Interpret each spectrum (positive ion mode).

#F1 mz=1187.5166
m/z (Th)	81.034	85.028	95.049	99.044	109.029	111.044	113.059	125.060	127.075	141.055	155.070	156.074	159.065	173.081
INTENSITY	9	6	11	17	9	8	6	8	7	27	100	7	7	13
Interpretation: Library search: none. Formula: undetermined. Low-mass fragments fit 155.070 C8H11O3+, 141.055 C7H9O3+, 127.075 C7H11O2+, 125.060 C7H9O2+, 111.044 C6H7O2+, 109.029 C6H5O2+, 99.044 C5H7O2+, 95.049 C6H7O+, 85.028 C4H5O2+, 81.034 C5H5O+. Retention 4.9 min.

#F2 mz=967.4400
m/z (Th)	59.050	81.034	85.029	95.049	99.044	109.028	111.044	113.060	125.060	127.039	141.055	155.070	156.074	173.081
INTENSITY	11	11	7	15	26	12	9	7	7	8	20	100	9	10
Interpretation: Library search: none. Formula: undetermined. Low-mass fragments fit 155.070 C8H11O3+, 141.055 C7H9O3+, 127.039 C6H7O3+, 125.060 C7H9O2+, 113.060 C6H9O2+, 111.044 C6H7O2+, 95.049 C6H7O+, 85.029 C4H5O2+, 81.034 C5H5O+, 59.050 C3H7O+. Retention 4.8 min.

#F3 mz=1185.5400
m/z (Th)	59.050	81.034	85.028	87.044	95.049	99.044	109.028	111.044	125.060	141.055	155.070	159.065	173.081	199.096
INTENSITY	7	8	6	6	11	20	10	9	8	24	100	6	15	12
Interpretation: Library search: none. Formula: undetermined. Low-mass fragments fit 155.070 C8H11O3+, 141.055 C7H9O3+, 111.044 C6H7O2+, 109.028 C6H5O2+, 99.044 C5H7O2+, 95.049 C6H7O+, 87.044 C4H7O2+, 85.028 C4H5O2+, 81.034 C5H5O+, 59.050 C3H7O+. Retention 5.0 min.

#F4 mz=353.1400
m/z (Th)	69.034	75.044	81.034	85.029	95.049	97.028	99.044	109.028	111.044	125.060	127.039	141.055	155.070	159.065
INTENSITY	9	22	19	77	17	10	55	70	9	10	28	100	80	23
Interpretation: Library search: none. Tentative formulas, best first: C18H25O5S+ (95% of fragment height). Low-mass fragments fit 155.070 C8H11O3+, 141.055 C7H9O3+, 127.039 C6H7O3+, 125.060 C7H9O2+, 109.028 C6H5O2+, 99.044 C5H7O2+, 97.028 C5H5O2+, 95.049 C6H7O+, 85.029 C4H5O2+, 81.034 C5H5O+, 75.044 C3H7O2+, 69.034 C4H5O+. Retention 4.9 min.

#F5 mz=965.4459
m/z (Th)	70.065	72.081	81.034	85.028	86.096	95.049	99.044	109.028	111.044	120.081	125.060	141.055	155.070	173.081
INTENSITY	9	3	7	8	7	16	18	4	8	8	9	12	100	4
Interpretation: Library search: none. Formula: undetermined. Low-mass fragments fit 155.070 C8H11O3+, 141.055 C7H9O3+, 125.060 C7H9O2+, 120.081 C8H10N+, 111.044 C6H7O2+, 99.044 C5H7O2+, 95.049 C6H7O+, 86.096 C5H12N+, 85.028 C4H5O2+, 81.034 C5H5O+, 70.065 C4H8N+. Retention 4.9 min.

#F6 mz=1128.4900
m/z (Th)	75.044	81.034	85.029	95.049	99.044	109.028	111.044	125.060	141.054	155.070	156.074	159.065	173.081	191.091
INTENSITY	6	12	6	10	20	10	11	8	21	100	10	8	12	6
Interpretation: Tentative composition C54H79O25+. The selected precursor is its M+1 isotope peak. Estimated probability 0.75. Retention 4.7 min.

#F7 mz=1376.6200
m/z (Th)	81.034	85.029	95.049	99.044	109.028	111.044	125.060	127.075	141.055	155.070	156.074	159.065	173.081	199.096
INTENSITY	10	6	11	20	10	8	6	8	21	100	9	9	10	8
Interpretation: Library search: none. Formula: undetermined. Low-mass fragments fit 155.070 C8H11O3+, 141.055 C7H9O3+, 127.075 C7H11O2+, 125.060 C7H9O2+, 111.044 C6H7O2+, 109.028 C6H5O2+, 99.044 C5H7O2+, 95.049 C6H7O+, 85.029 C4H5O2+, 81.034 C5H5O+. Retention 5.0 min.

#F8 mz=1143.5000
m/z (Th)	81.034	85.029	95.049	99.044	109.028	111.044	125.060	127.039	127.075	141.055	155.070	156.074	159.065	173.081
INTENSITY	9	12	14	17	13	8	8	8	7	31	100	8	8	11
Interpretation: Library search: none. Formula: undetermined. Low-mass fragments fit 155.070 C8H11O3+, 141.055 C7H9O3+, 127.075 C7H11O2+, 111.044 C6H7O2+, 109.028 C6H5O2+, 99.044 C5H7O2+, 95.049 C6H7O+, 85.029 C4H5O2+, 81.034 C5H5O+. Retention 4.8 min.

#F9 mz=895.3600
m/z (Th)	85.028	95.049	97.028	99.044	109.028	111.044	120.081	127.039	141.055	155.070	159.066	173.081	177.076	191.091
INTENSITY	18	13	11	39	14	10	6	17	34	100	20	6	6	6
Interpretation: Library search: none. Formula: undetermined. Low-mass fragments fit 155.070 C8H11O3+, 141.055 C7H9O3+, 120.081 C8H10N+, 111.044 C6H7O2+, 109.028 C6H5O2+, 99.044 C5H7O2+, 97.028 C5H5O2+, 95.049 C6H7O+, 85.028 C4H5O2+. Retention 5.0 min.

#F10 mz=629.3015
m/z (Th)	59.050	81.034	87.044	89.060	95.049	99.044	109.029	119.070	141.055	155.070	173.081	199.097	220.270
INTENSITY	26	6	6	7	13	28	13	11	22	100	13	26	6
label	C3H7O+	C5H5O+	C4H7O2+	C4H9O2+	C6H7O+	C5H7O2+	C6H5O2+	C5H11O3+	C7H9O3+	C8H11O3+	C8H13O4+	C10H15O4+	-
Interpretation: Tentative composition C27H49O16+. Another ion of the same compound would help confirm this. Estimated probability 0.63. Retention 4.9 min.

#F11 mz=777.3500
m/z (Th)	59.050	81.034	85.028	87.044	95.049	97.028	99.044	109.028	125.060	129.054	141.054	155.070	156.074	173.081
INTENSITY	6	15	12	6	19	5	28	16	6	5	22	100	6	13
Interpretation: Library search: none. Formula: undetermined. Low-mass fragments fit 155.070 C8H11O3+, 125.060 C7H9O2+, 99.044 C5H7O2+, 97.028 C5H5O2+, 95.049 C6H7O+, 87.044 C4H7O2+, 85.028 C4H5O2+, 81.034 C5H5O+, 59.050 C3H7O+. Retention 4.8 min.

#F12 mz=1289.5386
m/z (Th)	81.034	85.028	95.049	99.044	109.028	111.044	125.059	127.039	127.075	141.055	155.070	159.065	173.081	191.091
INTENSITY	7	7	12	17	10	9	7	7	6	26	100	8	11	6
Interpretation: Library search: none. Formula: undetermined. Low-mass fragments fit 155.070 C8H11O3+, 141.055 C7H9O3+, 127.075 C7H11O2+, 127.039 C6H7O3+, 111.044 C6H7O2+, 109.028 C6H5O2+, 99.044 C5H7O2+, 95.049 C6H7O+, 85.028 C4H5O2+, 81.034 C5H5O+. Retention 4.8 min.

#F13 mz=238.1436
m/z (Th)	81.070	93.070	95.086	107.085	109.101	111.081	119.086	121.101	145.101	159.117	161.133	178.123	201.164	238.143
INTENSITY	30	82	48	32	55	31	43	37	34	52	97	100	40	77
label	C6H9+	C7H9+	C7H11+	C8H11+	C8H13+	C7H11O+	C9H11+	C9H13+	C11H13+	C12H15+	C12H17+	C11H16NO+	-	C13H20NO3+ (precursor)
Interpretation: Tentative composition C13H20NO3+. Estimated probability 0.83. Retention 4.6 min.

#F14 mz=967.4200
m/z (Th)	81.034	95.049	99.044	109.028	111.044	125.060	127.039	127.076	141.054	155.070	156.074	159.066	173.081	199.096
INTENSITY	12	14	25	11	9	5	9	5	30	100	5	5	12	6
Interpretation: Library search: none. Formula: undetermined. Low-mass fragments fit 155.070 C8H11O3+, 141.054 C7H9O3+, 127.076 C7H11O2+, 111.044 C6H7O2+, 109.028 C6H5O2+, 99.044 C5H7O2+, 81.034 C5H5O+. Retention 4.7 min.

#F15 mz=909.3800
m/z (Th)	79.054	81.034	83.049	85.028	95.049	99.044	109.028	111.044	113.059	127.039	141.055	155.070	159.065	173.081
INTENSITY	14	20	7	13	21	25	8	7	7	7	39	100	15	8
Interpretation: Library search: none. Formula: undetermined. Low-mass fragments fit 155.070 C8H11O3+, 141.055 C7H9O3+, 111.044 C6H7O2+, 99.044 C5H7O2+, 85.028 C4H5O2+, 83.049 C5H7O+, 81.034 C5H5O+, 79.054 C6H7+. Retention 4.5 min.

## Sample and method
Sample origin: Homo sapiens
Acquired on: Q Exactive
Time: 16:00 h
Extract: 80% methanol
Material: saliva
Project: SEED - Saliva Dataset
Tags: saliva, human, SEED
